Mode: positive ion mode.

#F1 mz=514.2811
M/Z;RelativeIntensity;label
177.0916;662;C11H13O2+
178.0954;37;
191.1072;35;
219.1383;1000;C14H19O2+
219.1597;49;C11H23O4+
220.1423;61;
247.0971;137;C14H15O4+
247.1332;512;C15H19O3+
261.1490;65;C16H21O3+
289.1436;268;C17H21O4+
ID: Ion formula probably C29H40NO7+. Confidence 0.60. Retention 6.8 min.
Ranked candidates for C29H36O7 [M+NH4]+: CCCc1c(OCCCOc2ccc(C(C)=O)c(O)c2CC2CC2)ccc2c1OC(C(=O)OC)CC2 4%; C=CCc1c(OCCCOc2ccc3c(c2CCC)OC(C(=O)OC)CC3)ccc(C(C)=O)c1OC 4%; CCCc1c(OCCCOc2ccc(C(C)=O)c(OC)c2CC2CC2)ccc2c1OC(C(=O)O)CC2 3%; none of these 89%

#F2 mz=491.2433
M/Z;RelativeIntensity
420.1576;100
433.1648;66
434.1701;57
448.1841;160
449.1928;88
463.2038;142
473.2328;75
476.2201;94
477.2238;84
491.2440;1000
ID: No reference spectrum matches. No confident formula. Mass differences fit H2O to 473.2328. Retention 6.9 min.

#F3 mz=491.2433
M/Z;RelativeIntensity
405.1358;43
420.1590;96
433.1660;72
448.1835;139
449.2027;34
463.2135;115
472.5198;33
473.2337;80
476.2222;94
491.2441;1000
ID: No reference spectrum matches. No confident formula. Mass differences fit H2O to 473.2337, C2H4 to 463.2135. Retention 6.9 min.

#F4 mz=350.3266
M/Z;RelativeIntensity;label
57.0704;24;
89.0599;1000;
90.0634;28;
107.0705;44;C4H11O3+
133.0864;101;
151.0968;712;C6H15O4+
ID: [M+NH4]+ of C19H40O4; a weak lead is 2-[2-(2-tridecoxyethoxy)ethoxy]ethanol, CCCCCCCCCCCCCOCCOCCOCCO or something close to it. Likely class: Organooxygen compounds. Confidence 0.50. Retention 6.8 min.
Ranked candidates for C19H40O4 [M+NH4]+: 2-[2-(2-tridecoxyethoxy)ethoxy]ethanol, CCCCCCCCCCCCCOCCOCCOCCO 50%; 2-[2-(2-tridecan-2-yloxyethoxy)ethoxy]ethanol, CCCCCCCCCCCC(C)OCCOCCOCCO 9%; none of these 41%

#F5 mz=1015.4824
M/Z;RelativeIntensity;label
63.9292;36;
96.1321;38;
154.8333;37;
339.1230;72;
354.1448;161;C19H23NaO5+•
355.1481;61;
519.2365;1000;
520.2415;350;
760.7347;52;
ID: Ion formula probably C58H72NaO14+. Confidence 0.79. Retention 6.8 min.

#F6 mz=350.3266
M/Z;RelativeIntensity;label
89.0599;1000;
90.0632;64;
107.0705;47;C4H11O3+
133.0862;163;
151.0968;733;C6H15O4+
152.0999;81;
ID: [M+NH4]+ of C19H40O4; a weak lead is 2-[2-(2-tridecoxyethoxy)ethoxy]ethanol, CCCCCCCCCCCCCOCCOCCOCCO or something close to it. Likely class: Organooxygen compounds. Confidence 0.50. Retention 6.8 min.
Ranked candidates for C19H40O4 [M+NH4]+: 2-[2-(2-tridecoxyethoxy)ethoxy]ethanol, CCCCCCCCCCCCCOCCOCCOCCO 50%; 2-[2-(2-tridecan-2-yloxyethoxy)ethoxy]ethanol, CCCCCCCCCCCC(C)OCCOCCOCCO 9%; none of these 41%

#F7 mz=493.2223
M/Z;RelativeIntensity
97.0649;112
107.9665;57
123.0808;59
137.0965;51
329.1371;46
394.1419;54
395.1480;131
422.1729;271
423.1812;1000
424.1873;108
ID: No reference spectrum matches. Formula candidates: C29H33O7+ (score 0.85, explains 77%). Under C29H33O7+: fragment formulas: 423.1812 C25H27O6+, 395.1480 C23H23O6+, 137.0965 C9H13O+, 97.0649 C6H9O+. Retention 6.8 min.

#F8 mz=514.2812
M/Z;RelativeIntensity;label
177.0914;640;C11H13O2+
178.0952;100;
219.1383;1000;C14H19O2+
220.1419;241;
247.0968;109;C14H15O4+
247.1333;488;C15H19O3+
248.1366;131;
261.1484;55;C16H21O3+
289.1441;230;C17H21O4+
290.1494;63;
ID: [M+NH4]+ of C29H36O7; a weak lead is C=C(C)C(=O)OCCOCCOc1ccc(C(C)(C)c2ccc(OCCOC(=O)C(=C)C)cc2)cc1 or something close to it. A better scan would help confirm this. Confidence 0.69. Retention 6.8 min.
Ranked candidates for C29H36O7 [M+NH4]+: C=C(C)C(=O)OCCOCCOc1ccc(C(C)(C)c2ccc(OCCOC(=O)C(=C)C)cc2)cc1 32%; none of these 68%

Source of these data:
Source: Homo sapiens
Acquired on: Q Exactive
Method: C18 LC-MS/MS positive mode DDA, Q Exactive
Treatment: peroxymonosulfate bleaching
Material: tooth crown (enamel and dentin)
Title: phase 3 300 human teeth samples
